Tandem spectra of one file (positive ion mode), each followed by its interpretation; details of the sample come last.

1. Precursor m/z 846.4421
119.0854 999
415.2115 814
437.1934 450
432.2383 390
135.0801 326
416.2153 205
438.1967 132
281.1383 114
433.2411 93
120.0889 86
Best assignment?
Small ions: 135.0801 C9H11O+, 119.0854 C9H11+. No confident formula. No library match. Observed at 519 s.

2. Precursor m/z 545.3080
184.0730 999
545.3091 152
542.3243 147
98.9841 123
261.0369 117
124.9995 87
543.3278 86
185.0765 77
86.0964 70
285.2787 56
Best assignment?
Small ions: 86.0964 C5H12N+. No confident formula. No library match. Observed at 521 s.

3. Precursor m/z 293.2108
293.2109 999 precursor
151.1113 380 C10H15O+ (loss of C8H14O2)
135.0799 81 C9H11O+ (loss of C9H18O2)
95.0856 44 C7H11+ (loss of C11H18O3)
123.0802 38 C8H11O+ (loss of C10H18O2)
109.0648 34 C7H9O+ (loss of C11H20O2)
81.0697 34 C6H9+
What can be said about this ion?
Best ion formula, uncertain: C18H29O3+. This scan alone may not settle the call. Observed at 536 s.

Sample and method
Organism: Pseudoceratina (sponge)
This injection: extract: dichloromethane-methanol (1:1); method: C18 reversed phase, positive ESI, Bruker ImpactII Qq-TOF; material: frozen sponge tissue
Dataset: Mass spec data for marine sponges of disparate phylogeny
Tags: Marine sponge, Natural products
Repository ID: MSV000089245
